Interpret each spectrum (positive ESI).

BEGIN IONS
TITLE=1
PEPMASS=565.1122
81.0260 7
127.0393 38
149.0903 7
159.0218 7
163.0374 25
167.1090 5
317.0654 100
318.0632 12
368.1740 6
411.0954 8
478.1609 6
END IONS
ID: Tentative composition C25H25O15+. A better scan would help confirm this. tR 425 s.

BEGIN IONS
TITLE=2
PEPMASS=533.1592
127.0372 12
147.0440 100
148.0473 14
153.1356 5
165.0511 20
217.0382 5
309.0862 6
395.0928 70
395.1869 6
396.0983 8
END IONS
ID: C26H29O12+; most likely C26H28O12 as [M+H]+. No structure assigned. Class: Cinnamic acids and derivatives. A better scan would help confirm this. tR 466 s.

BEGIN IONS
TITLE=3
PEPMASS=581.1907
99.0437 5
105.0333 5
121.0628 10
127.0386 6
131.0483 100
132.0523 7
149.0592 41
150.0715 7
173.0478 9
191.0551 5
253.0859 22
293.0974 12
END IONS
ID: Tentative composition C27H33O14+. A better scan would help confirm this. tR 392 s.

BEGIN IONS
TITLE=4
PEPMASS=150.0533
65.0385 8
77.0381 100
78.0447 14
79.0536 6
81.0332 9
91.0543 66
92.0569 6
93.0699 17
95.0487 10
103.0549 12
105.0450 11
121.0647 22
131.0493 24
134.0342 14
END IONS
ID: Tentative composition C8H8NO2+. A better scan would help confirm this. tR 502 s.

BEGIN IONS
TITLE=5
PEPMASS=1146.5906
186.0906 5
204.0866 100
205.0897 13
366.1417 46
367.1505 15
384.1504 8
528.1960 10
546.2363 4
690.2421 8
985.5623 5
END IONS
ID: Tentative composition C56H92NO23+. This ion alone may not settle the call. tR 560 s.

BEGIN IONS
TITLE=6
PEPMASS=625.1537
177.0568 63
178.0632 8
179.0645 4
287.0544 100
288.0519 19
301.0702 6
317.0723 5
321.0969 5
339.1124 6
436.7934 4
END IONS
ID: Main product ions: 301.0702 C16H13O6+, 287.0544 C15H11O6+. Tentatively COc1cc(C=CC(=O)OCC2OC(Oc3cc(O)c4c(=O)cc(-c5ccc(O)c(O)c5)oc4c3)C(O)C(O)C2O)ccc1O or a related isomer (C31H28O14, [M+H]+). Class: Flavonoids. tR 491 s.
Ranked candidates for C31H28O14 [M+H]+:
  COc1cc(C=CC(=O)OCC2OC(Oc3cc(O)c4c(=O)cc(-c5ccc(O)c(O)c5)oc4c3)C(O)C(O)C2O)ccc1O (11%)
  something else (89%)

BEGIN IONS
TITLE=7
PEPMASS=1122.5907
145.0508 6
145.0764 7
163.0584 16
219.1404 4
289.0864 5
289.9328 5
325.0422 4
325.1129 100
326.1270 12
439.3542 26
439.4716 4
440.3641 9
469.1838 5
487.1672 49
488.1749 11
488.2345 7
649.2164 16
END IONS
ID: Peaks explained: 649.2164 C24H41O20+, 439.3542 C30H47O2+, 325.1129 C12H21O10+, 163.0584 C6H11O5+. Tentative composition C54H92NO23+. tR 568 s.

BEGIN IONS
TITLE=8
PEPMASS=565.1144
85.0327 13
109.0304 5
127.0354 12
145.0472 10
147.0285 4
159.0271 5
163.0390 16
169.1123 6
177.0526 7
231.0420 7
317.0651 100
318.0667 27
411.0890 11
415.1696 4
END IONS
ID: Tentative composition C25H25O15+. A better scan would help confirm this. tR 427 s.

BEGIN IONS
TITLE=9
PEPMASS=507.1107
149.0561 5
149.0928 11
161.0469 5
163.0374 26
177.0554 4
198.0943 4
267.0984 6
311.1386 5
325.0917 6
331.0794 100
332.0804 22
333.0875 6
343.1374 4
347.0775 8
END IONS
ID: Neutral losses: C6H8O6 to 331.0794. Main product ions: 331.0794 C17H15O7+, 163.0374 C9H7O3+. Tentative composition C23H23O13+. tR 408 s.
Ranked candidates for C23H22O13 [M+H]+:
  7-GlcA tricin, COc1cc(-c2cc(=O)c3c(O)cc(OC4OC(C(=O)O)C(O)C(O)C4O)cc3o2)cc(OC)c1O (11%)
  something else (89%)

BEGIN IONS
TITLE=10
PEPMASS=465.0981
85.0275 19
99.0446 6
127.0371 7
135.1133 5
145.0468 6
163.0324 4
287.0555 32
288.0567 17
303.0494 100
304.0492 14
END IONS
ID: Neutral losses: C6H10O5 to 303.0494. Tentative composition C21H21O12+. A better scan would help confirm this. tR 337 s.

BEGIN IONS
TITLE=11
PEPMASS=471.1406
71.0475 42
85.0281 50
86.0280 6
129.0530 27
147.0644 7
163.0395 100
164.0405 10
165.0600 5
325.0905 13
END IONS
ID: Reads as metal adduct ion. tR 346 s.

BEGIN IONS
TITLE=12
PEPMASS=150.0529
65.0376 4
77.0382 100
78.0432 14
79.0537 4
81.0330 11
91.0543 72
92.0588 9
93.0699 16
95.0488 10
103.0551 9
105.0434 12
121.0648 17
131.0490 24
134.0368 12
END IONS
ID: Tentative composition C8H8NO2+. A better scan would help confirm this. tR 501 s.

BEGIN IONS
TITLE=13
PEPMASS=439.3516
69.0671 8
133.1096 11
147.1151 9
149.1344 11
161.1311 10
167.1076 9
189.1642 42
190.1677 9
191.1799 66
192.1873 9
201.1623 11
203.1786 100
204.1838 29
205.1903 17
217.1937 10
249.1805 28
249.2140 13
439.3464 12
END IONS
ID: Tentative composition C30H47O2+. Possibly formed in the source. tR 560 s.

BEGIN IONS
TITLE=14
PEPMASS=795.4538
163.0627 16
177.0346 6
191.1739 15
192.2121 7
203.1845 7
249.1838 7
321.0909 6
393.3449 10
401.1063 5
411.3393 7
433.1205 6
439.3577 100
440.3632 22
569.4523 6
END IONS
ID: Main product ions: 569.4523 C37H61O4+, 439.3577 C30H47O2+, 321.0909 C23H13O2+, 249.1838 C16H25O2+. Likely Zingibroside R1, CC1(C)CCC2(C(=O)O)CCC3(C)C(=CCC4C5(C)CCC(OC6OC(C(=O)O)C(O)C(O)C6OC6OC(CO)C(O)C(O)C6O)C(C)(C)C5CCC43C)C2C1 or a close isomer (C42H66O14, [M+H]+). tR 615 s.
Ranked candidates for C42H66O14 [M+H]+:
  Wedelin, CC1(C)CCC2(C(=O)OC3OC(CO)C(O)C(O)C3O)CCC3(C)C(=CCC4C5(C)CCC(OC6OC(C(=O)O)C(O)C(O)C6O)C(C)(C)C5CCC43C)C2C1 (22%)
  Zingibroside R1, CC1(C)CCC2(C(=O)O)CCC3(C)C(=CCC4C5(C)CCC(OC6OC(C(=O)O)C(O)C(O)C6OC6OC(CO)C(O)C(O)C6O)C(C)(C)C5CCC43C)C2C1 (11%)
  CC1(C)CCC2(C(=O)O)CCC3(C)C(=CCC4C5(C)CCC(OC6OC(C(=O)O)C(O)C(OC7OC(CO)C(O)C(O)C7O)C6O)C(C)(C)C5CCC43C)C2C1 (7%)
  something else (60%)

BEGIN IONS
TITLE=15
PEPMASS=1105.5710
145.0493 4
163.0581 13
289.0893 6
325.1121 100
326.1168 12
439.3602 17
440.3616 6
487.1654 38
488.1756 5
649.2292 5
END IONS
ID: Assigned ions: 439.3602 C30H47O2+, 325.1121 C12H21O10+, 289.0893 C12H17O8+, 163.0581 C6H11O5+. C54H89O23+; most likely C54H88O23 as [M+H]+. No structure assigned. Class: Prenol lipids. tR 563 s.
Ranked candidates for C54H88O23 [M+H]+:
  Calenduloside D, CC1(C)CCC2(C(=O)OC3OC(CO)C(O)C(O)C3O)CCC3(C)C(=CCC4C5(C)CCC(OC6OC(CO)C(O)C(OC7OC(CO)C(O)C(O)C7O)C6OC6OC(CO)C(O)C(O)C6O)C(C)(C)C5CCC43C)C2C1 (21%)
  something else (79%)

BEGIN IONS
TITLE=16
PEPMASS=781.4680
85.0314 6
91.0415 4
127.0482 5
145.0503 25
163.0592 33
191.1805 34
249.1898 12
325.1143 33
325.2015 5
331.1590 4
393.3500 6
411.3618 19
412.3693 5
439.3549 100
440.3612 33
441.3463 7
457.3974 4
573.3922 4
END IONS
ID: Peaks explained: 439.3549 C30H47O2+, 191.1805 C14H23+, 163.0592 C6H11O5+. C42H69O13+; most likely C42H68O13 as [M+H]+. No structure assigned. Class: Prenol lipids. tR 627 s.
Ranked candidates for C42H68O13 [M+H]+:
  CC1(C)CCC2(C(=O)OC3OC(CO)C(O)C(O)C3O)CCC3(C)C(=CCC4C5(C)CCC(OC6OC(CO)C(O)C(O)C6O)C(C)(C)C5CCC43C)C2C1 (11%)
  Acutoside a, CC1(C)CCC2(C(=O)O)CCC3(C)C(=CCC4C5(C)CCC(OC6OC(CO)C(O)C(O)C6OC6OC(CO)C(O)C(O)C6O)C(C)(C)C5CCC43C)C2C1 (10%)
  CC1(C)CCC2(C(=O)OC3OC(COC4OC(CO)C(O)C(O)C4O)C(O)C(O)C3O)CCC3(C)C(=CCC4C5(C)CCC(O)C(C)(C)C5CCC43C)C2C1 (8%)
  CC1(C)CCC2(C(=O)O)CCC3(C)C(=CCC4C5(C)CCC(OC6OC(CO)C(OC7OC(CO)C(O)C(O)C7O)C(O)C6O)C(C)(C)C5CCC43C)C2C1 (5%)
  CC1(C)CCC2(C(=O)O)CCC3(C)C(=CCC4C5(C)CCC(OC6OC(CO)C(O)C(OC7OC(CO)C(O)C(O)C7O)C6O)C(C)(C)C5CCC43C)C2C1 (4%)
  something else (62%)

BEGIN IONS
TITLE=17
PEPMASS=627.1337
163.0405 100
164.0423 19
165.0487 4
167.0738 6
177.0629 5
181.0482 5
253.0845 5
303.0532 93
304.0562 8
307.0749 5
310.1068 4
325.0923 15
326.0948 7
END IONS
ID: Assigned ions: 325.0923 C15H17O8+, 253.0845 C16H13O3+, 181.0482 C9H9O4+, 163.0405 C9H7O3+. Tentatively O=C(C=Cc1ccc(O)c(O)c1)OCC1OC(Oc2ccc(-c3oc4cc(O)cc(O)c4c(=O)c3O)cc2O)C(O)C(O)C1O or a related isomer (C30H26O15, [M+H]+). Class: Flavonoids. tR 383 s.

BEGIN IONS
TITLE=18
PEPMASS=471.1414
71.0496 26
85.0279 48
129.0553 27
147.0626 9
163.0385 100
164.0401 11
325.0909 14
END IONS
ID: Reads as metal adduct ion. tR 359 s.

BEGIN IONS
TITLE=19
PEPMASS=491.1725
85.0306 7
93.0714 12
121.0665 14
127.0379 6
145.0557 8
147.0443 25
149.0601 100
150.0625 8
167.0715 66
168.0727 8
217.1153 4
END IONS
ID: Neutral losses: C12H20O10 to 167.0715. Main product ions: 167.0715 C9H11O3+, 149.0601 C9H9O2+, 147.0443 C9H7O2+, 121.0665 C8H9O+. C21H31O13+; most likely C21H30O13 as [M+H]+. No structure assigned. tR 493 s.

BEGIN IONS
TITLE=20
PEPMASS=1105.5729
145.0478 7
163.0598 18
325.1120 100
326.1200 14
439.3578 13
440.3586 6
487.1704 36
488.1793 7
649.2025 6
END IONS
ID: Assigned ions: 439.3578 C30H47O2+, 325.1120 C12H21O10+, 163.0598 C6H11O5+. C54H89O23+; most likely C54H88O23 as [M+H]+. No structure assigned. Class: Prenol lipids. tR 564 s.
Ranked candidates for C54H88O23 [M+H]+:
  Calenduloside D, CC1(C)CCC2(C(=O)OC3OC(CO)C(O)C(O)C3O)CCC3(C)C(=CCC4C5(C)CCC(OC6OC(CO)C(O)C(OC7OC(CO)C(O)C(O)C7O)C6OC6OC(CO)C(O)C(O)C6O)C(C)(C)C5CCC43C)C2C1 (21%)
  something else (79%)

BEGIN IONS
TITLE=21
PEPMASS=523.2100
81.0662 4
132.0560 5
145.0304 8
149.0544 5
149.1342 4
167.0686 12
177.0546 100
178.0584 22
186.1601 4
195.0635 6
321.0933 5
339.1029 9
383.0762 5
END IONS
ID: Main product ions: 195.0635 C10H11O4+, 177.0546 C10H9O3+, 167.0686 C9H11O3+. Tentative composition C26H35O11+. tR 507 s.
Ranked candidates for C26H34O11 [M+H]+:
  COc1cc(C=CC(=O)OCC2OC(OCC3=CC(=O)CC(C)(C)C3CO)C(O)C(O)C2O)ccc1O (12%)
  something else (88%)

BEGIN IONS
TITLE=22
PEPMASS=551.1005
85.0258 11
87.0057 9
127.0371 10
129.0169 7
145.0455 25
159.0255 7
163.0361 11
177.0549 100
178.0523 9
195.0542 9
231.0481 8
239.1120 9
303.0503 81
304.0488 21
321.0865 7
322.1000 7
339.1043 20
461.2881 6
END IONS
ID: Tentative composition C24H23O15+. Class: Flavonoids. tR 365 s.
Ranked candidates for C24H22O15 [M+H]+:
  Quercetin 3-O-malonylglucoside, O=C(O)CC(=O)OCC1OC(Oc2c(-c3ccc(O)c(O)c3)oc3cc(O)cc(O)c3c2=O)C(O)C(O)C1O (11%)
  O=C(O)CC(=O)OC1C(Oc2c(-c3ccc(O)c(O)c3)oc3cc(O)cc(O)c3c2=O)OC(CO)C(O)C1O (6%)
  something else (83%)

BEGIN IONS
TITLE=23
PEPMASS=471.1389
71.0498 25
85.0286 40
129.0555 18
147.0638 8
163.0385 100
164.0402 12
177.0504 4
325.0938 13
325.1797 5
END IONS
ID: Reads as metal adduct ion. tR 348 s.

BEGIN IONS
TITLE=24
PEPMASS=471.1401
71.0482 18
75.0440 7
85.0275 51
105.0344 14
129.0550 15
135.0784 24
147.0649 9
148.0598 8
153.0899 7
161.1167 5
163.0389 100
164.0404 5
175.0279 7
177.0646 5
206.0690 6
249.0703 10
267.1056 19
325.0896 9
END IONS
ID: Reads as metal adduct ion. tR 335 s.

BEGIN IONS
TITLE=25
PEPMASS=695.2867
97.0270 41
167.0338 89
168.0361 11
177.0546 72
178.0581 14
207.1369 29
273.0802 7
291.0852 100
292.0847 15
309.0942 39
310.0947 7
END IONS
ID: Tentative composition C34H47O15+. tR 476 s.

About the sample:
Organism or sample type: Eremophila ciliata
Instrument: micrOTOF-Q II
Phylogenetic clade: h
Material: leaf extract
Setting: southwestern temperate
Data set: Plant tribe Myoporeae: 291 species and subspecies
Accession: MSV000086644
